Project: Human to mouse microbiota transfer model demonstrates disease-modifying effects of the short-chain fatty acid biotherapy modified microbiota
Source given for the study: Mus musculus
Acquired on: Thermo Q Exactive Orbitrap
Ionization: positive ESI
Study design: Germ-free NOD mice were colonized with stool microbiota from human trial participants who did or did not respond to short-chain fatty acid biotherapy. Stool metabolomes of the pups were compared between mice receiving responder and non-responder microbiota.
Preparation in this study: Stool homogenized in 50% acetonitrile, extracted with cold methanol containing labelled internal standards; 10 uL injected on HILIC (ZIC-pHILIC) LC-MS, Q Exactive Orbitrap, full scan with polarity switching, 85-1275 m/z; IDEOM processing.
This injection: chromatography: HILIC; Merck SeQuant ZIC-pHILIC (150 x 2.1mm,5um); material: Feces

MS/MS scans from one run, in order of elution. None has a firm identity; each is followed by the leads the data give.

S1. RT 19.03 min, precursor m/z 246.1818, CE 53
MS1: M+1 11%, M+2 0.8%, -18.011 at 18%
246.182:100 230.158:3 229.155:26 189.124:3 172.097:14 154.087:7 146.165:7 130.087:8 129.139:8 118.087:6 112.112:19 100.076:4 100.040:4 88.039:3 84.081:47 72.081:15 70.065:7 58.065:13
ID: [M+H]+ of C11H23N3O3, probably N8-succinylspermidine, NCCCNCCCCNC(=O)CCC(=O)O. Class: Carboxylic acids and derivatives. (p = 0.75).
Ranked candidates for C11H23N3O3 [M+H]+: N8-succinylspermidine, NCCCNCCCCNC(=O)CCC(=O)O, p=0.75; other, p=0.25
Assigned peaks: 58.065: C3H8N+; 70.065: C4H8N+; 72.081: C4H10N+; 84.081: C5H10N+; 88.039: C3H6NO2+; 100.040: C4H6NO2+; 100.076: C5H10NO+; 112.112: C7H14N+; 118.087: C5H12NO2+; 129.139: C7H17N2+; 130.087: C6H12NO2+; 146.165: C7H20N3+; 154.087: C8H12NO2+ (C3H12N2O lost); 172.097: C8H14NO3+ (C3H10N2 lost); 189.124: C8H17N2O3+ (C3H7N lost); 229.155: C11H21N2O3+ (NH3 lost); 246.182: C11H24N3O3+ (precursor)

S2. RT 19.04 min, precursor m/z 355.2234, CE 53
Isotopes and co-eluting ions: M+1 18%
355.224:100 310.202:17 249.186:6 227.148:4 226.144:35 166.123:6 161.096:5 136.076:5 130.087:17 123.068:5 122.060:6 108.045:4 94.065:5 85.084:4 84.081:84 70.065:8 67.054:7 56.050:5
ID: C18H31N2O5+; most likely C18H30N2O5 as [M+H]+. No structure assigned. (p = 0.76).
Assigned peaks: 56.050: C3H6N+; 67.054: C5H7+; 70.065: C4H8N+; 84.081: C5H10N+; 94.065: C6H8N+; 108.045: C6H6NO+; 122.060: C7H8NO+; 130.087: C6H12NO2+; 136.076: C8H10NO+; 161.096: C11H13O+; 166.123: C10H16NO+; 226.144: C12H20NO3+; 249.186: C16H25O2+; 310.202: C17H28NO4+ (CH3NO lost); 355.224: C18H31N2O5+ (precursor)

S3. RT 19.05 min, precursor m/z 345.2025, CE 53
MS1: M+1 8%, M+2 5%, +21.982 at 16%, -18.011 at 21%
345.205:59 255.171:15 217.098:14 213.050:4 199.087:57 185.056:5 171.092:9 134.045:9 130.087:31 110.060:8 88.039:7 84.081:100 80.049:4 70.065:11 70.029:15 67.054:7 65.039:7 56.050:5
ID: Tentative formulas, best first: C16H29N2O6+ (score 0.33, explains 78%). Fragments with one fitting formula: 130.087 C6H12NO2+, 110.060 C6H8NO+, 88.039 C3H6NO2+, 84.081 C5H10N+, 70.065 C4H8N+, 70.029 C3H4NO+, 67.054 C5H7+, 65.039 C5H5+. Commonly read as 84.081 (lysine or pipecolate immonium), though other structures fit.

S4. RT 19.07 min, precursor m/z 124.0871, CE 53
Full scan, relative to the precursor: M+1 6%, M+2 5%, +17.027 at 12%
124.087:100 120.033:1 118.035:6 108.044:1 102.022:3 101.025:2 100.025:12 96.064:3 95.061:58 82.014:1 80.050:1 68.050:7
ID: C6H10N3+; most likely C6H9N3 as [M+H]+. No structure assigned. (p = 0.88).
Assigned peaks: 68.050: C4H6N+ (C2H4N2 lost); 95.061: C5H7N2+ (CH3N lost); 124.087: C6H10N3+ (precursor)

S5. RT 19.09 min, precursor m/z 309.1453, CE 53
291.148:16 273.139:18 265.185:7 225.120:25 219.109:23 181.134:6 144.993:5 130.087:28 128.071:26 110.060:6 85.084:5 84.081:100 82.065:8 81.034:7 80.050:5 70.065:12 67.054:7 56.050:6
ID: Tentative formulas, best first: C15H21N2O5+ (score 0.09, explains 65%). Fragments with one fitting formula: 130.087 C6H12NO2+, 128.071 C6H10NO2+, 110.060 C6H8NO+, 84.081 C5H10N+, 82.065 C5H8N+, 81.034 C5H5O+, 80.050 C5H6N+, 70.065 C4H8N+, 67.054 C5H7+, 56.050 C3H6N+. Commonly read as 84.081 (lysine or pipecolate immonium), though other structures fit. The spectrum may be mixed.

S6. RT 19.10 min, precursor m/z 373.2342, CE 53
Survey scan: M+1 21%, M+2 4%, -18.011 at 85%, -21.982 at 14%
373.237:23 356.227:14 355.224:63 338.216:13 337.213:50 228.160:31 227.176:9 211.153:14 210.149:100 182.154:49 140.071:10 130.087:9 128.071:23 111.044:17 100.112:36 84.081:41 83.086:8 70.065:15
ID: Tentatively O=C(O)CCCCC(=O)NCCCCCCNC(=O)CCCCC(=O)O or a related isomer (C18H32N2O6, [M+H]+). (p = 0.52).
Ranked candidates for C18H32N2O6 [M+H]+: O=C(O)CCCCC(=O)NCCCCCCNC(=O)CCCCC(=O)O, p=0.44; other, p=0.56
Assigned peaks: 70.065: C4H8N+; 83.086: C6H11+; 84.081: C5H10N+; 100.112: C6H14N+; 111.044: C6H7O2+; 128.071: C6H10NO2+; 130.087: C6H12NO2+; 140.071: C7H10NO2+; 182.154: C11H20NO+; 210.149: C12H20NO2+; 227.176: C12H23N2O2+; 228.160: C12H22NO3+; 337.213: C18H29N2O4+ (2 H2O lost); 355.224: C18H31N2O5+ (H2O lost); 373.237: C18H33N2O6+ (precursor)

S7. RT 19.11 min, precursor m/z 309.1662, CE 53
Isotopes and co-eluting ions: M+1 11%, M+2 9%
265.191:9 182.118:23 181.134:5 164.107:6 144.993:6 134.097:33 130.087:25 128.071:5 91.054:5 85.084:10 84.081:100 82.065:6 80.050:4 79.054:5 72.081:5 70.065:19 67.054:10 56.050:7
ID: Tentative composition C12H25N2O7+. Class: Carboxylic acids and derivatives. (p = 0.88).
Ranked candidates for C12H24N2O7 [M+H]+: fructosyl-lysine, NC(CCCCNCC(=O)C(O)C(O)C(O)CO)C(=O)O, p=0.26; NCCCCC(NC1OC(CO)C(O)C(O)C1O)C(=O)O, p=0.09; NCCCCC(NCC1(O)OCC(O)C(O)C1O)C(=O)O, p=0.07; other, p=0.58
Assigned peaks: 56.050: C3H6N+; 67.054: C5H7+; 70.065: C4H8N+; 72.081: C4H10N+; 79.054: C6H7+; 80.050: C5H6N+; 82.065: C5H8N+; 84.081: C5H10N+; 91.054: C7H7+; 128.071: C6H10NO2+; 130.087: C6H12NO2+; 134.097: C9H12N+; 164.107: C10H14NO+; 181.134: C10H17N2O+; 182.118: C10H16NO2+

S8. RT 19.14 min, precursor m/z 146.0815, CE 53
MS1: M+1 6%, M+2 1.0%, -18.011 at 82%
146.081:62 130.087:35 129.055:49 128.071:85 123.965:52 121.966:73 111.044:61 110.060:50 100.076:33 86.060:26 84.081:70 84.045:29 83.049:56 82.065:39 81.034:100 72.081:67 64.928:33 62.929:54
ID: Tentative composition C6H12NO3+. (p = 0.81).
Assigned peaks: 72.081: C4H10N+ (C2H2O3 lost); 81.034: C5H5O+ (CH7NO2 lost); 82.065: C5H8N+ (CH2O2 + H2O lost); 83.049: C5H7O+ (CH5NO2 lost); 84.045: C4H6NO+ (C2H6O2 lost); 84.081: C5H10N+ (CH2O3 lost); 86.060: C4H8NO+ (C2H4O2 lost); 100.076: C5H10NO+ (CH2O2 lost); 110.060: C6H8NO+ (2 H2O lost); 111.044: C6H7O2+ (H2O + NH3 lost); 128.071: C6H10NO2+ (H2O lost); 129.055: C6H9O3+ (NH3 lost); 146.081: C6H12NO3+ (precursor)

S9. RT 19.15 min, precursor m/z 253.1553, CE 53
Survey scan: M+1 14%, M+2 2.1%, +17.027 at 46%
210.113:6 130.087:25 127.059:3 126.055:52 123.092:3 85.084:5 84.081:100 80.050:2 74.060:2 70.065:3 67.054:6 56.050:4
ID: C13H21N2O3+; most likely C13H20N2O3 as [M+H]+. No structure assigned. Class: Carboxylic acids and derivatives. (p = 0.71).
Assigned peaks: 56.050: C3H6N+; 67.054: C5H7+; 84.081: C5H10N+; 126.055: C6H8NO2+; 130.087: C6H12NO2+; 210.113: C11H16NO3+ (C2H5N lost)

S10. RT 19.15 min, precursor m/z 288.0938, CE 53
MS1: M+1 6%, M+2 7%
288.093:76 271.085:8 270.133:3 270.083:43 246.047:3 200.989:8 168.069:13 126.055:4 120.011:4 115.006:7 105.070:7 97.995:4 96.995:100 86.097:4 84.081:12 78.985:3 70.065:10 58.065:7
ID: Tentative composition C9H22NO5S2+. (p = 0.53).
Assigned peaks: 58.065: C3H8N+; 70.065: C4H8N+; 84.081: C5H10N+; 96.995: CH5O3S+; 105.070: C8H9+; 120.011: C3H6NO2S+; 168.069: C5H14NO3S+; 200.989: C4H9O5S2+ (C5H13N lost); 270.083: C9H20NO4S2+ (H2O lost); 288.093: C9H22NO5S2+ (precursor)

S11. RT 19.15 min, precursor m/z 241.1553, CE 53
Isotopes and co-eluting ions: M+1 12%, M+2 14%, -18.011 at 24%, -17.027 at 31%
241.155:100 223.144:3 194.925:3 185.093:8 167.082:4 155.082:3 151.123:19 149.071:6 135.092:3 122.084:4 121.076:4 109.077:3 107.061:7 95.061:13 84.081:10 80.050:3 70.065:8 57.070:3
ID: C12H21N2O3+; most likely C12H20N2O3 as [M+H]+. No structure assigned. (p = 0.76).
Assigned peaks: 57.070: C4H9+; 70.065: C4H8N+; 80.050: C5H6N+; 84.081: C5H10N+; 95.061: C5H7N2+; 107.061: C6H7N2+; 109.077: C6H9N2+; 121.076: C7H9N2+; 122.084: C7H10N2+•; 135.092: C8H11N2+; 151.123: C9H15N2+ (C3H6O3 lost); 155.082: C7H11N2O2+ (C5H10O lost); 167.082: C8H11N2O2+ (C4H10O lost); 185.093: C8H13N2O3+ (C4H8 lost); 223.144: C12H19N2O2+ (H2O lost); 241.155: C12H21N2O3+ (precursor)

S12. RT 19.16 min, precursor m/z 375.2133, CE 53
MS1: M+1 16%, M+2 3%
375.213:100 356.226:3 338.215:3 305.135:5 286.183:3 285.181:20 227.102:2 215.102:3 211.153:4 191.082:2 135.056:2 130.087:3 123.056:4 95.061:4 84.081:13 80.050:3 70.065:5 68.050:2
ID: Tentative formulas, best first: C17H31N2O7+ (score 0.44, explains 77%). Fragments with one fitting formula: 130.087 C6H12NO2+, 123.056 C6H7N2O+, 95.061 C5H7N2+, 84.081 C5H10N+, 80.050 C5H6N+, 70.065 C4H8N+, 68.050 C4H6N+. Commonly read as 84.081 (lysine or pipecolate immonium), 70.065 (proline immonium), though other structures fit.

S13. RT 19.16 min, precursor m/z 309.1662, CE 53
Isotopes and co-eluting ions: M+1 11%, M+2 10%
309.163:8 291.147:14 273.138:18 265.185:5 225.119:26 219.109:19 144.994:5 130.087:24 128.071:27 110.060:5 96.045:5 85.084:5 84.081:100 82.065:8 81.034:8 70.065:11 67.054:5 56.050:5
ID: Tentatively fructosyl-lysine, NC(CCCCNCC(=O)C(O)C(O)C(O)CO)C(=O)O (C12H24N2O7, [M+H]+). Class: Carboxylic acids and derivatives. (p = 0.67).
Ranked candidates for C12H24N2O7 [M+H]+: fructosyl-lysine, NC(CCCCNCC(=O)C(O)C(O)C(O)CO)C(=O)O, p=0.67; other, p=0.33
Assigned peaks: 56.050: C3H6N+; 67.054: C5H7+; 70.065: C4H8N+; 81.034: C5H5O+; 82.065: C5H8N+; 84.081: C5H10N+; 96.045: C5H6NO+; 110.060: C6H8NO+; 128.071: C6H10NO2+; 130.087: C6H12NO2+; 309.163: C12H25N2O7+ (precursor)

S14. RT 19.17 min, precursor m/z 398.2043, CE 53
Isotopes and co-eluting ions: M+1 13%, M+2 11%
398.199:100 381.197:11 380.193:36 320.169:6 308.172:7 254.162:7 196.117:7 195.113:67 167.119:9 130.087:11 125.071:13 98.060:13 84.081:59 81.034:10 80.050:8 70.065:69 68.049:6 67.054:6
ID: Tentative formulas, best first: C17H28N5O6+ (score 0.73, explains 89%). Top candidate: [M+H]+ of C17H27N5O6. Assuming C17H28N5O6+: assigned ions: 380.193 C17H26N5O5+, 308.172 C14H22N5O3+, 254.162 C11H20N5O2+, 195.113 C10H15N2O2+, 167.119 C9H15N2O+, 130.087 C6H12NO2+, 125.071 C6H9N2O+, 98.060 C5H8NO+, 84.081 C5H10N+, 81.034 C5H5O+, 80.050 C5H6N+, 70.065 C4H8N+, 68.049 C4H6N+, 67.054 C5H7+. Mass differences fit H2O to 380.193.

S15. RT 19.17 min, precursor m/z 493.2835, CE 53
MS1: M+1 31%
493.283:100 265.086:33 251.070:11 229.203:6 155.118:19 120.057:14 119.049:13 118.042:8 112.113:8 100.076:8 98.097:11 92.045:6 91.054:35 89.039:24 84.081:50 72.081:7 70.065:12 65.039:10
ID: Tentative formulas, best first: C26H42N2O5P+ (score 0.11, explains 93%). Fragments with one fitting formula: 155.118 C8H15N2O+, 112.113 C7H14N+, 100.076 C5H10NO+, 98.097 C6H12N+, 91.054 C7H7+, 89.039 C7H5+, 84.081 C5H10N+, 72.081 C4H10N+, 70.065 C4H8N+, 65.039 C5H5+. Commonly read as 91.054 (benzyl or tropylium), 84.081 (lysine or pipecolate immonium), 70.065 (proline immonium), though other structures fit.

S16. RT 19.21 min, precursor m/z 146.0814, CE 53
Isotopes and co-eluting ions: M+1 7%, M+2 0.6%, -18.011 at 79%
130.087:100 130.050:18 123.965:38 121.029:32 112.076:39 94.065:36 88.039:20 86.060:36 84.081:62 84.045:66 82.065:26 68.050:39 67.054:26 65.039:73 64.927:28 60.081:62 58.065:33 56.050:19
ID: C6H12NO3+; most likely C6H11NO3 as [M+H]+. No structure assigned. (p = 0.81).
Assigned peaks: 56.050: C3H6N+ (C3H6O3 lost); 58.065: C3H8N+ (C3H4O3 lost); 60.081: C3H10N+ (C3H2O3 lost); 65.039: C5H5+ (CH7NO3 lost); 67.054: C5H7+ (CH5NO3 lost); 68.050: C4H6N+ (C2H6O3 lost); 82.065: C5H8N+ (CH2O2 + H2O lost); 84.045: C4H6NO+ (C2H6O2 lost); 84.081: C5H10N+ (CH2O3 lost); 86.060: C4H8NO+ (C2H4O2 lost); 88.039: C3H6NO2+ (C3H6O lost); 130.050: C5H8NO3+ (CH4 lost)

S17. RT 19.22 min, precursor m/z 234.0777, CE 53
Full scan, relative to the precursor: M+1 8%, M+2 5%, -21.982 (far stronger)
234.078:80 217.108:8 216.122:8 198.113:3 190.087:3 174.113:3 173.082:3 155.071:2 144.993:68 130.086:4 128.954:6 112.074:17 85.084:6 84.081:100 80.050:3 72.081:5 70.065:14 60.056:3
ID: Tentative composition C7H17NNaO4S+. The call may need more than this one scan. (p = 0.82).
Ranked candidates for C7H17NO4S [M+Na]+: C[N+](C)(CCO)CCCS(=O)(=O)[O-], p=0.32; other, p=0.68
Assigned peaks: 70.065: C4H8N+; 72.081: C4H10N+; 84.081: C5H10N+; 112.074: C4H11NNaO+; 144.993: C3H6NaO3S+ (C4H11NO lost); 234.078: C7H17NNaO4S+ (precursor)

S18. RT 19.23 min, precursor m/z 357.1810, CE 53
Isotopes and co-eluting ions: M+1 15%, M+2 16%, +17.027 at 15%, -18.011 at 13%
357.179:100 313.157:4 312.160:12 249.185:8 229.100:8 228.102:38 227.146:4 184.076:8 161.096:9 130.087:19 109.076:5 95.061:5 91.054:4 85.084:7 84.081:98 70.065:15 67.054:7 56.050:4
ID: Tentative formulas, best first: C20H25N2O4+ (score 0.48, explains 82%). Mass differences fit CH3NO to 312.160. Fragments with one fitting formula: 130.087 C6H12NO2+, 109.076 C6H9N2+, 84.081 C5H10N+, 70.065 C4H8N+, 67.054 C5H7+. Commonly read as 84.081 (lysine or pipecolate immonium), 70.065 (proline immonium), though other structures fit.

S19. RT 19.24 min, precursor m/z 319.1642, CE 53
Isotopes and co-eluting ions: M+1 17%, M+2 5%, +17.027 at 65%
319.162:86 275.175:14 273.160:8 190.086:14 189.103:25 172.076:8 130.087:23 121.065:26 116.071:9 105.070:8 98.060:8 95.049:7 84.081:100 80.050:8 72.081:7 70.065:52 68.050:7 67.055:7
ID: Mass differences fit CO2 to 275.175. Fragments with one fitting formula: 130.087 C6H12NO2+, 121.065 C8H9O+, 116.071 C5H10NO2+, 105.070 C8H9+, 98.060 C5H8NO+, 95.049 C6H7O+, 84.081 C5H10N+, 80.050 C5H6N+, 72.081 C4H10N+, 70.065 C4H8N+, 68.050 C4H6N+, 67.055 C5H7+. Commonly read as 84.081 (lysine or pipecolate immonium), 70.065 (proline immonium), though other structures fit.

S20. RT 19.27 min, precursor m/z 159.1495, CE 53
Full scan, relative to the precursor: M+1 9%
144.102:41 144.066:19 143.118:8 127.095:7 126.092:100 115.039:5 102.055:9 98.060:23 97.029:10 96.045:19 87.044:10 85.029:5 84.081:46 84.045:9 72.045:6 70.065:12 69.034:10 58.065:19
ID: Tentative composition C8H19N2O+. Some main peaks are unassigned, so the spectrum may be mixed.

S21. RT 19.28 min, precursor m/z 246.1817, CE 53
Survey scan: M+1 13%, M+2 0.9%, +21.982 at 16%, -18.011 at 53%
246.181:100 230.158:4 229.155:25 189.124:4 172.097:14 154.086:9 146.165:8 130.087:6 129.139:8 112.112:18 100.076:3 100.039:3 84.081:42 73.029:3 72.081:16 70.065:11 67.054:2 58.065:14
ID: [M+H]+ of C11H23N3O3, probably N8-succinylspermidine, NCCCNCCCCNC(=O)CCC(=O)O. Class: Carboxylic acids and derivatives. (p = 0.74).
Ranked candidates for C11H23N3O3 [M+H]+: N8-succinylspermidine, NCCCNCCCCNC(=O)CCC(=O)O, p=0.74; other, p=0.26
Assigned peaks: 58.065: C3H8N+; 67.054: C5H7+; 70.065: C4H8N+; 72.081: C4H10N+; 73.029: C3H5O2+; 84.081: C5H10N+; 100.039: C4H6NO2+; 100.076: C5H10NO+; 112.112: C7H14N+; 129.139: C7H17N2+; 130.087: C6H12NO2+; 146.165: C7H20N3+; 154.086: C8H12NO2+ (C3H12N2O lost); 172.097: C8H14NO3+ (C3H10N2 lost); 189.124: C8H17N2O3+ (C3H7N lost); 229.155: C11H21N2O3+ (NH3 lost); 246.181: C11H24N3O3+ (precursor)

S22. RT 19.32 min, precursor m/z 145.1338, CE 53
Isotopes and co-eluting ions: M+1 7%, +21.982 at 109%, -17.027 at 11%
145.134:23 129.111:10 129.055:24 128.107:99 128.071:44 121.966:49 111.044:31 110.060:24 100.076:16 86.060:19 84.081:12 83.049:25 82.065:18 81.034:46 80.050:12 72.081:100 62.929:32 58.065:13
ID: Composition C7H17N2O+; not identified further.

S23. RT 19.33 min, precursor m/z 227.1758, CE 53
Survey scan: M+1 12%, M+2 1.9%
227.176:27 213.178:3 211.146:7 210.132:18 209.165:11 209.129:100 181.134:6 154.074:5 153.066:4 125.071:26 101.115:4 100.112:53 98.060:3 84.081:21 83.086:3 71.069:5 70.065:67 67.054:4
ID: C12H23N2O2+; most likely C12H22N2O2 as [M+H]+. No structure assigned. (p = 0.76).
Assigned peaks: 67.054: C5H7+; 70.065: C4H8N+; 84.081: C5H10N+; 100.112: C6H14N+; 125.071: C6H9N2O+; 181.134: C10H17N2O+ (C2H6O lost); 209.165: C12H21N2O+ (H2O lost); 227.176: C12H23N2O2+ (precursor)

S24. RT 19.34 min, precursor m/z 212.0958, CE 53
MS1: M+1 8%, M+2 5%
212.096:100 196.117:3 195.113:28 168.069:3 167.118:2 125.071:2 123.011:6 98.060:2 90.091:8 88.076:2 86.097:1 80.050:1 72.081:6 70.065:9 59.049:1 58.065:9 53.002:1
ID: C7H18NO4S+; most likely C7H17NO4S as [M+H]+. No structure assigned. Class: Organic sulfonic acids and derivatives. (p = 0.73).
Ranked candidates for C7H17NO4S [M+H]+: C[N+](C)(CCO)CCCS(=O)(=O)[O-], p=0.26; other, p=0.74
Assigned peaks: 58.065: C3H8N+; 70.065: C4H8N+; 72.081: C4H10N+; 88.076: C4H10NO+; 90.091: C4H12NO+; 98.060: C5H8NO+; 123.011: C3H7O3S+ (C4H11NO lost); 168.069: C5H14NO3S+ (C2H4O lost); 212.096: C7H18NO4S+ (precursor)

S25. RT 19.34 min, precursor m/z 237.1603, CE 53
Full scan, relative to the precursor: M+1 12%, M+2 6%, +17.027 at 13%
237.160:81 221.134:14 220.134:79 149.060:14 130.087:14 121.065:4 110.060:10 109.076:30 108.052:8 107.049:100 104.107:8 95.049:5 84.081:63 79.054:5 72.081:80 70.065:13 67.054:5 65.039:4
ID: Tentatively N-(4-aminobutyl)-3-(4-hydroxyphenyl)propanimidic acid, NCCCCNC(=O)CCc1ccc(O)cc1 or a related isomer (C13H20N2O2, [M+H]+). (p = 0.51).
Ranked candidates for C13H20N2O2 [M+H]+: N-(4-aminobutyl)-3-(4-hydroxyphenyl)propanimidic acid, NCCCCNC(=O)CCc1ccc(O)cc1, p=0.35; N-(4-aminobutyl)-3-(2-hydroxyphenyl)propanamide, NCCCCNC(=O)CCc1ccccc1O, p=0.04; other, p=0.61
Assigned peaks: 67.054: C5H7+; 70.065: C4H8N+; 72.081: C4H10N+; 79.054: C6H7+; 84.081: C5H10N+; 95.049: C6H7O+; 104.107: C5H14NO+; 107.049: C7H7O+; 109.076: C6H9N2+; 110.060: C6H8NO+; 130.087: C6H12NO2+; 149.060: C9H9O2+ (C4H12N2 lost); 220.134: C13H18NO2+ (NH3 lost); 237.160: C13H21N2O2+ (precursor)
